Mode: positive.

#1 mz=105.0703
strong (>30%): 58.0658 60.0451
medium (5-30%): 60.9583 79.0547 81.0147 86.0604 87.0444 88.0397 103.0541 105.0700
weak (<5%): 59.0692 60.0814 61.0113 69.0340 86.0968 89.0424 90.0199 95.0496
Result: Ion formula probably C8H9+. The call may need more than this one scan. Some main peaks are unassigned, so the spectrum may be mixed. Observed at 5.9 min.

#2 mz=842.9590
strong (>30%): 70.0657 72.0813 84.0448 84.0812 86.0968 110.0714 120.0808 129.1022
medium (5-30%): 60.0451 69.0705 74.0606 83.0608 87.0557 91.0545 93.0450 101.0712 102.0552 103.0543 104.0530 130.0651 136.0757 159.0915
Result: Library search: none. Formula: undetermined. Small ions: 159.0915 C10H11N2+, 130.0651 C9H8N+, 120.0808 C8H10N+, 103.0543 C8H7+, 102.0552 C4H8NO2+, 101.0712 C4H9N2O+, 93.0450 C5H5N2+, 91.0545 C7H7+, 87.0557 C3H7N2O+, 86.0968 C5H12N+, 84.0812 C5H10N+, 84.0448 C4H6NO+, 83.0608 C4H7N2+, 74.0606 C3H8NO+, 72.0813 C4H10N+, 70.0657 C4H8N+, 69.0705 C5H9+, 60.0451 C2H6NO+. Possible markers: 120.0808 (phenylalanine immonium), 86.0968 (leucine or isoleucine immonium), 84.0812 (lysine or pipecolate immonium). Observed at 5.9 min.

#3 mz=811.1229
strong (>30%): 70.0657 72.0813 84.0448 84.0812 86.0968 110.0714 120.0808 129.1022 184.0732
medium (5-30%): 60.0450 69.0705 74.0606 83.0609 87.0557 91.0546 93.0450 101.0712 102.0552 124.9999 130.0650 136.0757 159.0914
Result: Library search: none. Formula: undetermined. Small ions: 159.0914 C10H11N2+, 130.0650 C9H8N+, 120.0808 C8H10N+, 102.0552 C4H8NO2+, 101.0712 C4H9N2O+, 93.0450 C5H5N2+, 91.0546 C7H7+, 87.0557 C3H7N2O+, 86.0968 C5H12N+, 84.0812 C5H10N+, 84.0448 C4H6NO+, 83.0609 C4H7N2+, 74.0606 C3H8NO+, 72.0813 C4H10N+, 70.0657 C4H8N+, 69.0705 C5H9+, 60.0450 C2H6NO+. Possible markers: 120.0808 (phenylalanine immonium), 84.0812 (lysine or pipecolate immonium), 84.0448 (glutamate or glutamine fragment). Observed at 5.9 min.

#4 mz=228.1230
strong (>30%): 118.9675 228.1223 [precursor]
medium (5-30%): 55.0550 [C4H7+] 57.0706 [C4H9+] 67.0548 [C5H7+] 69.0705 [C5H9+] 70.0659 [C4H8N+] 81.0704 [C6H9+] 84.0812 [C5H10N+] 84.9602 91.0548 [C7H7+] 95.0859 [C7H11+] 96.0810 [C6H10N+] 105.0702 [C8H9+] 109.1013 [C8H13+] 113.9640 116.9519 119.9755 127.0389 [C6H7O3+] 163.9646 182.0962 210.1122 [C11H16NO3+ (loss of H2O)]
Result: Ion formula C11H18NO4+; adduct and structure open. This scan alone may not settle the call. (p = 0.96). Observed at 5.9 min.

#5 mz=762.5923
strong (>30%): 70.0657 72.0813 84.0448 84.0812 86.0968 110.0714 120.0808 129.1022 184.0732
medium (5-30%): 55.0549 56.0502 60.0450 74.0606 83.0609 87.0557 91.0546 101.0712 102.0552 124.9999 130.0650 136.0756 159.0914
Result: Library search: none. Formula: undetermined. Small ions: 159.0914 C10H11N2+, 130.0650 C9H8N+, 120.0808 C8H10N+, 102.0552 C4H8NO2+, 101.0712 C4H9N2O+, 91.0546 C7H7+, 87.0557 C3H7N2O+, 86.0968 C5H12N+, 84.0812 C5H10N+, 84.0448 C4H6NO+, 83.0609 C4H7N2+, 74.0606 C3H8NO+, 72.0813 C4H10N+, 70.0657 C4H8N+, 60.0450 C2H6NO+, 56.0502 C3H6N+, 55.0549 C4H7+. Possible markers: 120.0808 (phenylalanine immonium), 84.0812 (lysine or pipecolate immonium), 84.0448 (glutamate or glutamine fragment). Observed at 5.9 min.

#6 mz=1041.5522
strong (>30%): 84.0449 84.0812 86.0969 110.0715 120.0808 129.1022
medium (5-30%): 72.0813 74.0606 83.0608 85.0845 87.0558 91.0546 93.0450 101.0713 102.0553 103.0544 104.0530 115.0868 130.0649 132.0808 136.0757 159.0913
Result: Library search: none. Formula: undetermined. Small ions: 159.0913 C10H11N2+, 132.0808 C9H10N+, 130.0649 C9H8N+, 120.0808 C8H10N+, 115.0868 C5H11N2O+, 103.0544 C8H7+, 102.0553 C4H8NO2+, 101.0713 C4H9N2O+, 93.0450 C5H5N2+, 91.0546 C7H7+, 87.0558 C3H7N2O+, 86.0969 C5H12N+, 84.0812 C5H10N+, 84.0449 C4H6NO+, 83.0608 C4H7N2+, 74.0606 C3H8NO+, 72.0813 C4H10N+. Possible markers: 120.0808 (phenylalanine immonium), 86.0969 (leucine or isoleucine immonium), 84.0812 (lysine or pipecolate immonium). Observed at 6.0 min.

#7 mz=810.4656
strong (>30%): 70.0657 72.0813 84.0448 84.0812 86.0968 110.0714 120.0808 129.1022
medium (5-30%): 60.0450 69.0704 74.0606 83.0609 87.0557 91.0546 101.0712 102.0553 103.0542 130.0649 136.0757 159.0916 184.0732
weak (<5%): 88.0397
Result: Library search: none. Formula: undetermined. Small ions: 159.0916 C10H11N2+, 130.0649 C9H8N+, 120.0808 C8H10N+, 103.0542 C8H7+, 102.0553 C4H8NO2+, 101.0712 C4H9N2O+, 91.0546 C7H7+, 87.0557 C3H7N2O+, 86.0968 C5H12N+, 84.0812 C5H10N+, 84.0448 C4H6NO+, 83.0609 C4H7N2+, 74.0606 C3H8NO+, 72.0813 C4H10N+, 70.0657 C4H8N+, 69.0704 C5H9+, 60.0450 C2H6NO+. Possible markers: 120.0808 (phenylalanine immonium), 84.0812 (lysine or pipecolate immonium), 84.0448 (glutamate or glutamine fragment). Observed at 6.0 min.

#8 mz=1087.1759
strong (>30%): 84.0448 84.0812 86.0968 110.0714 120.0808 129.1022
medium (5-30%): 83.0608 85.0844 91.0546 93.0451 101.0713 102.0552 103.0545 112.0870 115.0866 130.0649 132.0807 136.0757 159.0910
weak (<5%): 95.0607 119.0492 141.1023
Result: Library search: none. Formula: undetermined. Small ions: 159.0910 C10H11N2+, 132.0807 C9H10N+, 130.0649 C9H8N+, 120.0808 C8H10N+, 115.0866 C5H11N2O+, 103.0545 C8H7+, 102.0552 C4H8NO2+, 101.0713 C4H9N2O+, 93.0451 C5H5N2+, 91.0546 C7H7+, 86.0968 C5H12N+, 84.0812 C5H10N+, 84.0448 C4H6NO+, 83.0608 C4H7N2+. Possible markers: 120.0808 (phenylalanine immonium), 86.0968 (leucine or isoleucine immonium), 84.0812 (lysine or pipecolate immonium). Observed at 6.0 min.

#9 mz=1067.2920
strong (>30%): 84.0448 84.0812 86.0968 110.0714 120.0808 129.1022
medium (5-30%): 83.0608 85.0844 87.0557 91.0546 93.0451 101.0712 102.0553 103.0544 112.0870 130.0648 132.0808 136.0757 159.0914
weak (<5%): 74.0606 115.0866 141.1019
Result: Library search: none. Formula: undetermined. Small ions: 159.0914 C10H11N2+, 132.0808 C9H10N+, 130.0648 C9H8N+, 120.0808 C8H10N+, 103.0544 C8H7+, 102.0553 C4H8NO2+, 101.0712 C4H9N2O+, 93.0451 C5H5N2+, 91.0546 C7H7+, 87.0557 C3H7N2O+, 86.0968 C5H12N+, 84.0812 C5H10N+, 84.0448 C4H6NO+, 83.0608 C4H7N2+. Possible markers: 120.0808 (phenylalanine immonium), 86.0968 (leucine or isoleucine immonium), 84.0812 (lysine or pipecolate immonium). Observed at 6.0 min.

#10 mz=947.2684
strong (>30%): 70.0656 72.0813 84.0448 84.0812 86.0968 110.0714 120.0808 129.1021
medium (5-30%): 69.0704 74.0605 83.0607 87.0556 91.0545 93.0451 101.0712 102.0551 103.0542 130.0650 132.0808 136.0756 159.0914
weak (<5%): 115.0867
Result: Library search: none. Formula: undetermined. Small ions: 159.0914 C10H11N2+, 132.0808 C9H10N+, 130.0650 C9H8N+, 120.0808 C8H10N+, 103.0542 C8H7+, 102.0551 C4H8NO2+, 101.0712 C4H9N2O+, 93.0451 C5H5N2+, 91.0545 C7H7+, 87.0556 C3H7N2O+, 86.0968 C5H12N+, 84.0812 C5H10N+, 84.0448 C4H6NO+, 83.0607 C4H7N2+, 74.0605 C3H8NO+, 72.0813 C4H10N+, 70.0656 C4H8N+, 69.0704 C5H9+. Possible markers: 120.0808 (phenylalanine immonium), 86.0968 (leucine or isoleucine immonium), 84.0812 (lysine or pipecolate immonium). Observed at 6.0 min.

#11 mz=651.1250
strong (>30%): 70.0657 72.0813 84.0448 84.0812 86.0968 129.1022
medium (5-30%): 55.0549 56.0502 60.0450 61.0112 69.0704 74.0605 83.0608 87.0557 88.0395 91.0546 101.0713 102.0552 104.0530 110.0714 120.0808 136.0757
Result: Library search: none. Formula: undetermined. Small ions: 120.0808 C8H10N+, 102.0552 C4H8NO2+, 101.0713 C4H9N2O+, 91.0546 C7H7+, 88.0395 C3H6NO2+, 87.0557 C3H7N2O+, 86.0968 C5H12N+, 84.0812 C5H10N+, 84.0448 C4H6NO+, 83.0608 C4H7N2+, 74.0605 C3H8NO+, 72.0813 C4H10N+, 70.0657 C4H8N+, 69.0704 C5H9+, 60.0450 C2H6NO+, 56.0502 C3H6N+, 55.0549 C4H7+. Possible markers: 120.0808 (phenylalanine immonium), 86.0968 (leucine or isoleucine immonium), 84.0812 (lysine or pipecolate immonium). Observed at 6.0 min.

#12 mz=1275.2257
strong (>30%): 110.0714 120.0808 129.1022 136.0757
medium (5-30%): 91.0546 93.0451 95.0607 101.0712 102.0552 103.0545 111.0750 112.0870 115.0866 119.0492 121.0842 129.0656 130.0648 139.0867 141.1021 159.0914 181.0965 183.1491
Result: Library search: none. Formula: undetermined. Small ions: 159.0914 C10H11N2+, 130.0648 C9H8N+, 129.0656 C5H9N2O2+, 120.0808 C8H10N+, 115.0866 C5H11N2O+, 103.0545 C8H7+, 102.0552 C4H8NO2+, 101.0712 C4H9N2O+, 95.0607 C5H7N2+, 93.0451 C5H5N2+, 91.0546 C7H7+. Possible markers: 120.0808 (phenylalanine immonium), 91.0546 (benzyl or tropylium). Observed at 6.0 min.

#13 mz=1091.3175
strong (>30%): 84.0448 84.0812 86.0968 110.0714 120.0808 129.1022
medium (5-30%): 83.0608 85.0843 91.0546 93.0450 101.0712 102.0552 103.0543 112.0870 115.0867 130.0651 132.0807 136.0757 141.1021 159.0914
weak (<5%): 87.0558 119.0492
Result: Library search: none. Formula: undetermined. Small ions: 159.0914 C10H11N2+, 132.0807 C9H10N+, 130.0651 C9H8N+, 120.0808 C8H10N+, 115.0867 C5H11N2O+, 112.0870 C5H10N3+, 103.0543 C8H7+, 102.0552 C4H8NO2+, 101.0712 C4H9N2O+, 93.0450 C5H5N2+, 91.0546 C7H7+, 86.0968 C5H12N+, 84.0812 C5H10N+, 84.0448 C4H6NO+, 83.0608 C4H7N2+. Possible markers: 120.0808 (phenylalanine immonium), 86.0968 (leucine or isoleucine immonium), 84.0812 (lysine or pipecolate immonium). Observed at 6.0 min.

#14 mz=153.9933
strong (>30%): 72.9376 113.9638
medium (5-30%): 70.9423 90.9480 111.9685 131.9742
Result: Likely inorganic or metal-containing ion. (p = 0.80). Observed at 6.1 min.

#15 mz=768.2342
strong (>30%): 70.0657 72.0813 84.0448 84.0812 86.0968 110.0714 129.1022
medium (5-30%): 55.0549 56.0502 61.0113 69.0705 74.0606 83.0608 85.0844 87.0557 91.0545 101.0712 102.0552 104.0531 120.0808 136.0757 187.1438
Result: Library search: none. Formula: undetermined. Small ions: 120.0808 C8H10N+, 102.0552 C4H8NO2+, 101.0712 C4H9N2O+, 91.0545 C7H7+, 87.0557 C3H7N2O+, 86.0968 C5H12N+, 84.0812 C5H10N+, 84.0448 C4H6NO+, 83.0608 C4H7N2+, 74.0606 C3H8NO+, 72.0813 C4H10N+, 70.0657 C4H8N+, 69.0705 C5H9+, 56.0502 C3H6N+, 55.0549 C4H7+. Possible markers: 120.0808 (phenylalanine immonium), 86.0968 (leucine or isoleucine immonium), 84.0812 (lysine or pipecolate immonium). Observed at 6.1 min.

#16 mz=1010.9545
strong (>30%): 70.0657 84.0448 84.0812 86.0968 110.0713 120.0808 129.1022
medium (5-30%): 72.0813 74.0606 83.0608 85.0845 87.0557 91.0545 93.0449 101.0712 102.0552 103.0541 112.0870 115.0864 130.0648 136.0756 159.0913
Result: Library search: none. Formula: undetermined. Small ions: 159.0913 C10H11N2+, 130.0648 C9H8N+, 120.0808 C8H10N+, 115.0864 C5H11N2O+, 110.0713 C5H8N3+, 103.0541 C8H7+, 102.0552 C4H8NO2+, 101.0712 C4H9N2O+, 93.0449 C5H5N2+, 91.0545 C7H7+, 87.0557 C3H7N2O+, 86.0968 C5H12N+, 84.0812 C5H10N+, 84.0448 C4H6NO+, 83.0608 C4H7N2+, 74.0606 C3H8NO+, 72.0813 C4H10N+, 70.0657 C4H8N+. Possible markers: 120.0808 (phenylalanine immonium), 110.0713 (histidine immonium), 86.0968 (leucine or isoleucine immonium). Observed at 6.1 min.

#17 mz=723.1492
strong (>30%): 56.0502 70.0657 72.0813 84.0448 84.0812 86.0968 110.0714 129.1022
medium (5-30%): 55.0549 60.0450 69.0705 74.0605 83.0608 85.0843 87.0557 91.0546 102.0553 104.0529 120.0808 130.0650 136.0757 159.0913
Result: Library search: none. Formula: undetermined. Small ions: 159.0913 C10H11N2+, 130.0650 C9H8N+, 120.0808 C8H10N+, 102.0553 C4H8NO2+, 91.0546 C7H7+, 87.0557 C3H7N2O+, 86.0968 C5H12N+, 84.0812 C5H10N+, 84.0448 C4H6NO+, 83.0608 C4H7N2+, 74.0605 C3H8NO+, 72.0813 C4H10N+, 70.0657 C4H8N+, 69.0705 C5H9+, 60.0450 C2H6NO+, 56.0502 C3H6N+, 55.0549 C4H7+. Possible markers: 120.0808 (phenylalanine immonium), 86.0968 (leucine or isoleucine immonium), 84.0812 (lysine or pipecolate immonium). Observed at 6.1 min.

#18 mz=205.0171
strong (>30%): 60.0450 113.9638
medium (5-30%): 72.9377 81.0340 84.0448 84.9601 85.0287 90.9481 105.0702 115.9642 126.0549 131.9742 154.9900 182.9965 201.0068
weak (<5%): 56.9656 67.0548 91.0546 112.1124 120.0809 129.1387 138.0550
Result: Probably not a sample metabolite as such: iron adduct ion, FeC7H9N4+. (p = 0.87). Observed at 6.1 min.

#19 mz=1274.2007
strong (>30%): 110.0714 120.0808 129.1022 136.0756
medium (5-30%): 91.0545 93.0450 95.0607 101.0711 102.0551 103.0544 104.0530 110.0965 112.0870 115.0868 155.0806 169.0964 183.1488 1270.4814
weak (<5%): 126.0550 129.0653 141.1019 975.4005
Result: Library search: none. Formula: undetermined. Small ions: 120.0808 C8H10N+, 115.0868 C5H11N2O+, 110.0965 C7H12N+, 103.0544 C8H7+, 102.0551 C4H8NO2+, 101.0711 C4H9N2O+, 95.0607 C5H7N2+, 93.0450 C5H5N2+, 91.0545 C7H7+. Possible markers: 120.0808 (phenylalanine immonium), 91.0545 (benzyl or tropylium). Observed at 6.1 min.

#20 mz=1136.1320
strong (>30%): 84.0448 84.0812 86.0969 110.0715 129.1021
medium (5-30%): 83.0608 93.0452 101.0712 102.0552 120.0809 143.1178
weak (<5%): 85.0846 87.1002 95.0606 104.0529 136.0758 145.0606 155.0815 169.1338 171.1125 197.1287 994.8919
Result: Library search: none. Formula: undetermined. Small ions: 120.0809 C8H10N+, 102.0552 C4H8NO2+, 101.0712 C4H9N2O+, 93.0452 C5H5N2+, 86.0969 C5H12N+, 84.0812 C5H10N+, 84.0448 C4H6NO+, 83.0608 C4H7N2+. Possible markers: 120.0809 (phenylalanine immonium), 86.0969 (leucine or isoleucine immonium), 84.0812 (lysine or pipecolate immonium). Observed at 6.2 min.

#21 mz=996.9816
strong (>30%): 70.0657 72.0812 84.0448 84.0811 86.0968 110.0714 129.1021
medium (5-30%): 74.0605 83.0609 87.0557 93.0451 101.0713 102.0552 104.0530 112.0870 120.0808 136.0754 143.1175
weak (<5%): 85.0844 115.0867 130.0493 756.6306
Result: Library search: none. Formula: undetermined. Small ions: 120.0808 C8H10N+, 112.0870 C5H10N3+, 102.0552 C4H8NO2+, 101.0713 C4H9N2O+, 93.0451 C5H5N2+, 87.0557 C3H7N2O+, 86.0968 C5H12N+, 84.0811 C5H10N+, 84.0448 C4H6NO+, 83.0609 C4H7N2+, 74.0605 C3H8NO+, 72.0812 C4H10N+, 70.0657 C4H8N+. Possible markers: 86.0968 (leucine or isoleucine immonium), 84.0811 (lysine or pipecolate immonium), 84.0448 (glutamate or glutamine fragment). Observed at 6.2 min.

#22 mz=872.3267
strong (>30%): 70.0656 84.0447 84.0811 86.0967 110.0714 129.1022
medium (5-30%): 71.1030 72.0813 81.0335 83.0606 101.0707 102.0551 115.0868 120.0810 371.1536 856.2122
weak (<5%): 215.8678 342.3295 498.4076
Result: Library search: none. Formula: undetermined. Small ions: 120.0810 C8H10N+, 115.0868 C5H11N2O+, 102.0551 C4H8NO2+, 101.0707 C4H9N2O+, 86.0967 C5H12N+, 84.0811 C5H10N+, 84.0447 C4H6NO+, 83.0606 C4H7N2+, 72.0813 C4H10N+, 70.0656 C4H8N+. Possible markers: 86.0967 (leucine or isoleucine immonium), 84.0811 (lysine or pipecolate immonium), 84.0447 (glutamate or glutamine fragment). Observed at 6.2 min.

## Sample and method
Species: Mus musculus
Mass spectrometer: Q Exactive Plus
Method: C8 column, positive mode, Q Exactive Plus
Health: acute Chagas disease
Time: 17 days after infection
Strain: C3H/HeJ
Treatment: infected, carnitine
Material: oesophagus
Project: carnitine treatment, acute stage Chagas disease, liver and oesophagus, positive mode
